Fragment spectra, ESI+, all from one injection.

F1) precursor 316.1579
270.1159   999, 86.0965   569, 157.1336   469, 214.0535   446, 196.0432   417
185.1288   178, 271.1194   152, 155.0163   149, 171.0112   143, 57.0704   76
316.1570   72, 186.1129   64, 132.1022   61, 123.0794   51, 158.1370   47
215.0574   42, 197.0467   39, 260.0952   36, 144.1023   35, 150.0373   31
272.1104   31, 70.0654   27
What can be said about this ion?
Ion formula probably C15H26NO4S+. Estimated probability 0.51. It comes off at 154 s.

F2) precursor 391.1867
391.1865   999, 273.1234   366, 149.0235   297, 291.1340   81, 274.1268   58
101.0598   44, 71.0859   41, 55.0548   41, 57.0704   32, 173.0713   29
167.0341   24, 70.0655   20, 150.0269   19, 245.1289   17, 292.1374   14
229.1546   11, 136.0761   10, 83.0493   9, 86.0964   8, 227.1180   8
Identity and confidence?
Ranked ion formulas (unconfirmed): C20H27N2O6+ (score 0.70, explains 91%). The first would be C20H26N2O6 as [M+H]+. Low-mass fragments fit 101.0598 C5H9O2+, 71.0859 C5H11+, 70.0655 C4H8N+, 57.0704 C4H9+, 55.0548 C4H7+. It comes off at 151 s.

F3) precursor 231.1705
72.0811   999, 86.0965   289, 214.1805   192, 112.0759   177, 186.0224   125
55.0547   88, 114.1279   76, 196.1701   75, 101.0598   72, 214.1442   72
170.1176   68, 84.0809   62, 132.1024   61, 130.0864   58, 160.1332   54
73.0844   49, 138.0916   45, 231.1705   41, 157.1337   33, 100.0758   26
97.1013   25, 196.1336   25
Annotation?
C11H23N2O3+; most likely C11H22N2O3 as [M+H]+. No structure assigned. Likely class: Carboxylic acids and derivatives. Estimated probability 0.97. It comes off at 153 s.
Ranked candidates for C11H22N2O3 [M+H]+: Valylleucine, CC(C)CC(NC(=O)C(N)C(C)C)C(=O)O (0.12) | ValylIsoleucine, CCC(C)C(NC(=O)C(N)C(C)C)C(=O)O (0.07) | other (0.81)

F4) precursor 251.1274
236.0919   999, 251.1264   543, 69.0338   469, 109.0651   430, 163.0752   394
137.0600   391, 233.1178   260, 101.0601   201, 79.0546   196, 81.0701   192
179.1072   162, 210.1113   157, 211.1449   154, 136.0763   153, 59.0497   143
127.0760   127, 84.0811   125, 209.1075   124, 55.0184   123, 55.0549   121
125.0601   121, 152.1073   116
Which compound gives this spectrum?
Precursor loses H2O to 233.1178. Low-mass fragments fit 137.0600 C8H9O2+, 127.0760 C7H11O2+, 109.0651 C7H9O+, 101.0601 C5H9O2+, 81.0701 C6H9+, 79.0546 C6H7+, 69.0338 C4H5O+, 59.0497 C3H7O+. It comes off at 153 s.

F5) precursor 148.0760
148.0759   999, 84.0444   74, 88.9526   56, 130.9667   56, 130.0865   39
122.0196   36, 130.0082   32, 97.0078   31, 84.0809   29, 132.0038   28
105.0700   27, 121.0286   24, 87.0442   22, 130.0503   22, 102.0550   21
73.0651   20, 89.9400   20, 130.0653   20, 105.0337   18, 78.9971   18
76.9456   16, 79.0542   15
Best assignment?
The ion is C9H10NO+. A better scan would help confirm this. It comes off at 163 s.

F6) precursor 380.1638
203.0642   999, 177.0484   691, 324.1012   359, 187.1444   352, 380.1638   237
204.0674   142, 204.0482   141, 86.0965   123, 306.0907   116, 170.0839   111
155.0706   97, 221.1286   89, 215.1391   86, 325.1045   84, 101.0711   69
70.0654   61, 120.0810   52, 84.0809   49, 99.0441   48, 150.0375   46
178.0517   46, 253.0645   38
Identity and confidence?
Ranked ion formulas (unconfirmed): C18H26N3O4S+ (score 0.71, explains 88%). The first would be C18H25N3O4S as [M+H]+. Precursor loses C4H8 to 324.1012. Low-mass fragments fit 155.0706 C8H11O3+, 120.0810 C8H10N+, 101.0711 C4H9N2O+, 86.0965 C5H12N+, 70.0654 C4H8N+. It comes off at 160 s.

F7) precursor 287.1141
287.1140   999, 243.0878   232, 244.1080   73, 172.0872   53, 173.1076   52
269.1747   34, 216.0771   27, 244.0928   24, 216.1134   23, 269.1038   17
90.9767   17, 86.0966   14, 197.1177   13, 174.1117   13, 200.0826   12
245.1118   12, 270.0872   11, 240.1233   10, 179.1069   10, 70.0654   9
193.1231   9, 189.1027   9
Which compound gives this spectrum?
[M+H]+ of C14H14N4O3, probably 10-(2-hydroxyethyl)-7,8-dimethylbenzo[g]pteridine-2,4-dione, Cc1cc2nc3c(=O)[nH]c(=O)nc-3n(CCO)c2cc1C. Likely class: Pteridines and derivatives. Estimated probability 0.71. It comes off at 156 s.
Ranked candidates for C14H14N4O3 [M+H]+: 10-(2-hydroxyethyl)-7,8-dimethylbenzo[g]pteridine-2,4-dione, Cc1cc2nc3c(=O)[nH]c(=O)nc-3n(CCO)c2cc1C (0.71) | other (0.29)

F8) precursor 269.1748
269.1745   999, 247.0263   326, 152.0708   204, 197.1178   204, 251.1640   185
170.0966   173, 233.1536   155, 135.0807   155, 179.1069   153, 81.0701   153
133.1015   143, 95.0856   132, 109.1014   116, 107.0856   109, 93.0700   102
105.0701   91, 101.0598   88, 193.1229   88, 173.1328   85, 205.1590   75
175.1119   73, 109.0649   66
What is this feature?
Precursor loses H2O to 251.1640, 2 H2O to 233.1536, CH2O2 + H2O to 205.1590. Low-mass fragments fit 170.0966 C12H12N+, 135.0807 C9H11O+, 133.1015 C10H13+, 109.1014 C8H13+, 107.0856 C8H11+, 95.0856 C7H11+, 93.0700 C7H9+, 81.0701 C6H9+. It comes off at 157 s.

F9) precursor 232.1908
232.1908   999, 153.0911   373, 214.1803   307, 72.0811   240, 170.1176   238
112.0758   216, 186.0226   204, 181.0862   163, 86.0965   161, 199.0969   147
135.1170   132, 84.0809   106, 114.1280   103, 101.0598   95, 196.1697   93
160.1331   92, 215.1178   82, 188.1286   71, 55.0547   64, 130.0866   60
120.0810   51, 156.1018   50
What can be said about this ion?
C12H26NO3+; most likely C12H25NO3 as [M+H]+. No structure assigned. Estimated probability 0.92. It comes off at 154 s.

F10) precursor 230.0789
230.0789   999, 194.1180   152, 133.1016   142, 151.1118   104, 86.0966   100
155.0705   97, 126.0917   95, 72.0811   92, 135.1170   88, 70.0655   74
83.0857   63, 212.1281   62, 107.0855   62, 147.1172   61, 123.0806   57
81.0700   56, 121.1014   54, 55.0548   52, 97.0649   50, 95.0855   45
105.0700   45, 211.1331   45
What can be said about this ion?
C11H13NNaO3+; most likely C11H13NO3 as [M+Na]+. No structure assigned. This ion alone may not settle the call. Estimated probability 0.85. It comes off at 161 s.

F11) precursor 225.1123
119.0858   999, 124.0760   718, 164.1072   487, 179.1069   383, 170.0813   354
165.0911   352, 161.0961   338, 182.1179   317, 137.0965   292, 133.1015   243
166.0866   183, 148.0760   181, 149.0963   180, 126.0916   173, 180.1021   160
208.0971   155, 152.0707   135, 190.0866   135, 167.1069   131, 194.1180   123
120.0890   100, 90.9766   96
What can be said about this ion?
C12H17O4+; most likely C12H16O4 as [M+H]+. No structure assigned. Much of the strong signal is not assigned to this ion. It comes off at 160 s.

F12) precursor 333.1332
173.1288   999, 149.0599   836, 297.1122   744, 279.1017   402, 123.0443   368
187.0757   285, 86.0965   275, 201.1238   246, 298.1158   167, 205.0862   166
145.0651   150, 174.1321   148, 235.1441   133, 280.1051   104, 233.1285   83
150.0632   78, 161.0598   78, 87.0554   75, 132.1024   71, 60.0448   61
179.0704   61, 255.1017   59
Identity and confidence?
Precursor loses 2 H2O to 297.1122, 3 H2O to 279.1017, C6H10O4 to 187.0757. Low-mass fragments fit 173.1288 C8H17N2O2+, 132.1024 C6H14NO2+, 123.0443 C7H7O2+, 87.0554 C3H7N2O+, 86.0965 C5H12N+, 60.0448 C2H6NO+. Possible markers: 86.0965 (leucine or isoleucine immonium). It comes off at 157 s.

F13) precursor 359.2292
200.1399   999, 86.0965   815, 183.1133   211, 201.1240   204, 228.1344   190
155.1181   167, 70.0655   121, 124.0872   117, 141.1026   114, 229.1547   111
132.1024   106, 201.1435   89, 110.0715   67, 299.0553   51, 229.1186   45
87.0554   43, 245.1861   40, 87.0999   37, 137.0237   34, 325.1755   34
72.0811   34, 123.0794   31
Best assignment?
Tentatively Asn-Leu-Ile, CCC(C)C(NC(=O)C(CC(C)C)NC(=O)C(N)CC(N)=O)C(=O)O or a related isomer (C16H30N4O5, [M+H]+). Likely class: Polypeptides. Estimated probability 0.52. It comes off at 151 s.

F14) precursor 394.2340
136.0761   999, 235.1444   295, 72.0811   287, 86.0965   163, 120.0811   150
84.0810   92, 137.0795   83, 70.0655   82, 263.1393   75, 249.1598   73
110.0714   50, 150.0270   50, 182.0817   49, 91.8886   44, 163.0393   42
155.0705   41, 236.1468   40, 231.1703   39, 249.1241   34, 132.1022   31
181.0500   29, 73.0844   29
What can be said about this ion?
C20H32N3O5+; most likely C20H31N3O5 as [M+H]+. No structure assigned. Estimated probability 0.97. It comes off at 156 s.
Ranked candidates for C20H31N3O5 [M+H]+: Tyr-Val-Leu, CC(C)CC(NC(=O)C(NC(=O)C(N)Cc1ccc(O)cc1)C(C)C)C(=O)O (0.07) | Val-Tyr-Ile, CCC(C)C(NC(=O)C(Cc1ccc(O)cc1)NC(=O)C(N)C(C)C)C(=O)O (0.03) | other (0.90)

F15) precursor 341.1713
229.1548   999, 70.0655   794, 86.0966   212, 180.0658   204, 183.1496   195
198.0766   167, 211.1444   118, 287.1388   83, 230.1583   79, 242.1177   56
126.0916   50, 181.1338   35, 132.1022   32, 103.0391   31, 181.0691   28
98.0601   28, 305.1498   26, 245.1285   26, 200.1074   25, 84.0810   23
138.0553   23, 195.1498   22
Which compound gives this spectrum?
Ion formula probably C16H25N2O6+. A better scan would help confirm this. Estimated probability 0.83. It comes off at 156 s.

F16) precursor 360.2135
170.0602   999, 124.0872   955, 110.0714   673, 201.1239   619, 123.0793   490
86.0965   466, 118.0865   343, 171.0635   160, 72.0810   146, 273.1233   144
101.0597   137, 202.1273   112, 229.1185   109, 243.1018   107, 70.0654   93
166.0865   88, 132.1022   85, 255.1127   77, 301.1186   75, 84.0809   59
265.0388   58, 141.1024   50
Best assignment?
C16H30N3O6+; most likely C16H29N3O6 as [M+H]+. No structure assigned. A better scan would help confirm this. Estimated probability 0.75. It comes off at 162 s.
Ranked candidates for C16H29N3O6 [M+H]+: Asp-Ile-Ile, CCC(C)C(NC(=O)C(NC(=O)C(N)CC(=O)O)C(C)CC)C(=O)O (0.08) | Asp-Leu-Ile, CCC(C)C(NC(=O)C(CC(C)C)NC(=O)C(N)CC(=O)O)C(=O)O (0.05) | Asp-Leu-Leu, CC(C)CC(NC(=O)C(CC(C)C)NC(=O)C(N)CC(=O)O)C(=O)O (0.05) | Asp-Ile-Leu, CCC(C)C(NC(=O)C(N)CC(=O)O)C(=O)NC(CC(C)C)C(=O)O (0.05) | other (0.77)

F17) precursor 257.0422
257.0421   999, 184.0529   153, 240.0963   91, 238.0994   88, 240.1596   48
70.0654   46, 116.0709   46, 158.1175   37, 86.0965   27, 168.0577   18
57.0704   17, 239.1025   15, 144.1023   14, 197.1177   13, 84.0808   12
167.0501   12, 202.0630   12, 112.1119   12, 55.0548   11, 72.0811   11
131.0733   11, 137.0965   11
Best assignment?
Low-mass fragments fit 116.0709 C5H10NO2+, 72.0811 C4H10N+, 70.0654 C4H8N+, 57.0704 C4H9+, 55.0548 C4H7+. Possible markers: 70.0654 (proline immonium). It comes off at 162 s.

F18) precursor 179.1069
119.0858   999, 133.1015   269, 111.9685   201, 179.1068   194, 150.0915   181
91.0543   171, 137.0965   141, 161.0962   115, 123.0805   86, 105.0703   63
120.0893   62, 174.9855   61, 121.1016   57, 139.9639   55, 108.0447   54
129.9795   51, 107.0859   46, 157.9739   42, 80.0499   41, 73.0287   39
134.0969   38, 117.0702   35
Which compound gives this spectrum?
C11H15O2+; most likely C11H14O2 as [M+H]+. No structure assigned. Estimated probability 0.74. It comes off at 159 s.

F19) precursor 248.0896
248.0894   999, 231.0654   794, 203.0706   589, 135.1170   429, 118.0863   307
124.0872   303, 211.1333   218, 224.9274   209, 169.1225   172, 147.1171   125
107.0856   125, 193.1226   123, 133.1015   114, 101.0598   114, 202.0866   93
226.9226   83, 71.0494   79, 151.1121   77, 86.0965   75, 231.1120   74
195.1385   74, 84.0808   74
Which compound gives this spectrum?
Ion formula probably C11H15NNaO4+. It comes off at 154 s.

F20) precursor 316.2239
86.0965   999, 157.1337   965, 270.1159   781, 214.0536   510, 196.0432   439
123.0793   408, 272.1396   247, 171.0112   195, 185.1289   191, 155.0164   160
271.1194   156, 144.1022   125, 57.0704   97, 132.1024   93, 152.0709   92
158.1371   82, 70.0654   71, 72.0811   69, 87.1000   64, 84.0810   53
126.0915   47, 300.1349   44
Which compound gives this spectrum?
Low-mass fragments fit 157.1337 C8H17N2O+, 152.0709 C8H10NO2+, 144.1022 C7H14NO2+, 132.1024 C6H14NO2+, 86.0965 C5H12N+, 72.0811 C4H10N+, 70.0654 C4H8N+, 57.0704 C4H9+. Possible markers: 86.0965 (leucine or isoleucine immonium). It comes off at 152 s.

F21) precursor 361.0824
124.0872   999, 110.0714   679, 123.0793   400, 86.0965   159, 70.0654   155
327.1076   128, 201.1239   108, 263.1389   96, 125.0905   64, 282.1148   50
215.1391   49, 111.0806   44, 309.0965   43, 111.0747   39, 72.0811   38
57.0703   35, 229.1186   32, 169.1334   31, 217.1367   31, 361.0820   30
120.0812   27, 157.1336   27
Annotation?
Low-mass fragments fit 124.0872 C6H10N3+, 110.0714 C5H8N3+, 86.0965 C5H12N+, 70.0654 C4H8N+. Possible markers: 110.0714 (histidine immonium), 86.0965 (leucine or isoleucine immonium), 70.0654 (proline immonium). It comes off at 155 s.

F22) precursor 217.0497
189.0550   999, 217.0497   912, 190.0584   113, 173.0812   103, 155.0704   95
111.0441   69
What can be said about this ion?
Ion formula probably C12H9O4+. Estimated probability 0.68. It comes off at 163 s.
